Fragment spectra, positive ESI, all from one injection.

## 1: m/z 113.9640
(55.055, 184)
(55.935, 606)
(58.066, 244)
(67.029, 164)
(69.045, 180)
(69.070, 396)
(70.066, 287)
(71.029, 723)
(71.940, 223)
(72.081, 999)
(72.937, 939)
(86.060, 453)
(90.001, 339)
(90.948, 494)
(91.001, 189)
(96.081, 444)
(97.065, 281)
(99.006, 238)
No annotation. Elutes at 223 s.

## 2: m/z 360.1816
(91.039, 27)
(91.054, 27)
(99.044, 22)
(105.034, 367) (C7H5O+)
(127.039, 33)
(145.050, 53) (C6H9O4+)
(163.076, 999) (C10H11O2+)
(164.079, 102)
(197.081, 23)
Tentatively Di(propylene glycol) dibenzoate, CC(COCC(C)OC(=O)c1ccccc1)OC(=O)c1ccccc1 (C20H22O5, [M+NH4]+). Class: Benzene and substituted derivatives. Elutes at 219 s.
Possible structures for C20H22O5 [M+NH4]+ (probability): Di(propylene glycol) dibenzoate, CC(COCC(C)OC(=O)c1ccccc1)OC(=O)c1ccccc1, p=0.62; 2-(2-benzoyloxypropoxy)propyl benzoate, CC(COC(=O)c1ccccc1)OCC(C)OC(=O)c1ccccc1, p=0.14; 2-(1-benzoyloxypropan-2-yloxy)propyl benzoate, CC(COC(=O)c1ccccc1)OC(C)COC(=O)c1ccccc1, p=0.06; 3-(3-benzoyloxypropoxy)propyl benzoate, O=C(OCCCOCCCOC(=O)c1ccccc1)c1ccccc1, p=0.04; other, p=0.14

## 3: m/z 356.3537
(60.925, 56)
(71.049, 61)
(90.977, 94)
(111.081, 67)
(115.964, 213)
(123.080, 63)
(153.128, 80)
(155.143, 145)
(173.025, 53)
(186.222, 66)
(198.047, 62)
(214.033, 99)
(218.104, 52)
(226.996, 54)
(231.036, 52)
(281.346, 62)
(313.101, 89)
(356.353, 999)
Small ions: 155.143 C10H19O+, 153.128 C10H17O+, 123.080 C8H11O+, 111.081 C7H11O+, 71.049 C4H7O+. Elutes at 225 s.

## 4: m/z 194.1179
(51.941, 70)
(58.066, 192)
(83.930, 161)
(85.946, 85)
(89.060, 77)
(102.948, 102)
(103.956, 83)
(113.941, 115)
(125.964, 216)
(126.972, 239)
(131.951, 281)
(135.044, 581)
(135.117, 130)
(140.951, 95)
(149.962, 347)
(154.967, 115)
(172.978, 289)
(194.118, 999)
The ion is C11H16NO2+. A better scan would help confirm this. Elutes at 216 s.

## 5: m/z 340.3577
(57.070, 31) (C4H9+)
(71.050, 26) (C4H7O+)
(71.086, 37) (C5H11+)
(81.070, 44) (C6H9+)
(83.086, 40) (C6H11+)
(86.116, 28)
(99.080, 33) (C6H11O+)
(103.905, 26)
(106.065, 36)
(123.080, 37)
(137.057, 33)
(155.143, 208) (C10H19O+)
(168.006, 34)
(186.222, 64) (C12H28N+)
(189.943, 28)
(226.047, 28)
(332.971, 29)
(340.358, 999) (C22H46NO+ precursor)
Tentative composition C22H46NO+. Elutes at 221 s.
Possible structures for C22H45NO [M+H]+ (probability): Docosanamide, CCCCCCCCCCCCCCCCCCCCCC(N)=O, p=0.13; other, p=0.87

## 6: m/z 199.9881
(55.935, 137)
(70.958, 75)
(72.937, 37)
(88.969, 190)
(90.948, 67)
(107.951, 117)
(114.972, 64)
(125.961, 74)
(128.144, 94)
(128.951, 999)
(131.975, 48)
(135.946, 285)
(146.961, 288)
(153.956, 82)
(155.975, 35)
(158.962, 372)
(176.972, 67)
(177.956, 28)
Reads as inorganic or metal-containing ion. Elutes at 216 s.

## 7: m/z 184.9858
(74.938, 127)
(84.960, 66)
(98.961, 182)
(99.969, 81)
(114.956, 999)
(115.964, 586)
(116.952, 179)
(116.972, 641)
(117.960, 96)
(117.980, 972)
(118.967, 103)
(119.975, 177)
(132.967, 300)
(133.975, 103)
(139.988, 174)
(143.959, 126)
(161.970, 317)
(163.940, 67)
Reads as inorganic or metal-containing ion. Elutes at 224 s.

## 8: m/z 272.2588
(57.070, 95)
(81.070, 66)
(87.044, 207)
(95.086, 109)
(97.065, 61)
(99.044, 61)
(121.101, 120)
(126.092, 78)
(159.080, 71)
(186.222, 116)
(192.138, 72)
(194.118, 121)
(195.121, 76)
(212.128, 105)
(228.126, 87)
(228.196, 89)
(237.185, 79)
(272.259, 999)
Tentative composition C16H34NO2+. Elutes at 213 s.

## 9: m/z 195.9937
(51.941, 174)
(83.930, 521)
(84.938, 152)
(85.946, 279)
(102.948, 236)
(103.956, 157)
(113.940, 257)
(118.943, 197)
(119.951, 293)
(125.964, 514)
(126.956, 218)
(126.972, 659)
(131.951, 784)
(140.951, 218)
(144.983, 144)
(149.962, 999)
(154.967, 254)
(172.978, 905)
Reads as inorganic or metal-containing ion. Elutes at 223 s.

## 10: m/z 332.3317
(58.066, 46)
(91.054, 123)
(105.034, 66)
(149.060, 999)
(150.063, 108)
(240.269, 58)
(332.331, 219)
The ion is C23H42N+. Much of the strong signal is not assigned to this ion. Elutes at 221 s.

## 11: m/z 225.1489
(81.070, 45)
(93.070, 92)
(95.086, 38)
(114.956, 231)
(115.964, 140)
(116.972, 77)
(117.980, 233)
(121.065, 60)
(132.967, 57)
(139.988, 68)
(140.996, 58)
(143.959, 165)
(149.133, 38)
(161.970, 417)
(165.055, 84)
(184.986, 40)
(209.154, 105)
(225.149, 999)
The ion is C13H21O3+. A better scan would help confirm this. Elutes at 217 s.

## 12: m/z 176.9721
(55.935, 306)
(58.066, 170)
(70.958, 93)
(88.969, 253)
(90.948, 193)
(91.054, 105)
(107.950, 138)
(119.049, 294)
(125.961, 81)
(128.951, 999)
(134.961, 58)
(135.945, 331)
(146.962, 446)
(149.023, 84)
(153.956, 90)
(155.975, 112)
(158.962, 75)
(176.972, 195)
Reads as inorganic or metal-containing ion. Elutes at 214 s.

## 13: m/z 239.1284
(57.070, 50) (C4H9+)
(59.050, 424) (C3H7O+)
(60.081, 99)
(81.070, 57) (C6H9+)
(89.060, 67) (C4H9O2+)
(90.977, 265)
(101.060, 77) (C5H9O2+)
(105.034, 999) (C7H5O+)
(106.037, 70)
(121.101, 82) (C9H13+)
(123.081, 95) (C8H11O+)
(135.044, 51) (C8H7O2+)
(137.060, 61) (C8H9O2+)
(149.060, 289) (C9H9O2+)
(163.076, 787) (C10H11O2+)
(164.079, 115)
(181.050, 74) (C9H9O4+)
(192.911, 84)
Tentative composition C13H19O4+. Elutes at 214 s.

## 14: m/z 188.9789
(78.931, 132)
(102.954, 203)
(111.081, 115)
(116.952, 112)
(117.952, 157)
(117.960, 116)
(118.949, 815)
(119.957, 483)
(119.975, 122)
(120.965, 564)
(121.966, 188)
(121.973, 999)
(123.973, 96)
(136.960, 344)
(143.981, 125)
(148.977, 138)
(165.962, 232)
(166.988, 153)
Reads as inorganic or metal-containing ion. Elutes at 216 s.

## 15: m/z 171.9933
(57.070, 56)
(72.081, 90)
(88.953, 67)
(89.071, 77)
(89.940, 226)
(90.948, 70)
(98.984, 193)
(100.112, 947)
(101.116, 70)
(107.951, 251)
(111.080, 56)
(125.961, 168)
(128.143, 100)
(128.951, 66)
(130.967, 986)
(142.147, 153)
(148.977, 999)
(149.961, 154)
Reads as inorganic or metal-containing ion. Elutes at 215 s.

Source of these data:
Organism: Mus musculus
Acquired on: Q Exactive
Sample: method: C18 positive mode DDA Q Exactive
Project: Maternal Infant Mouse Antibiotics
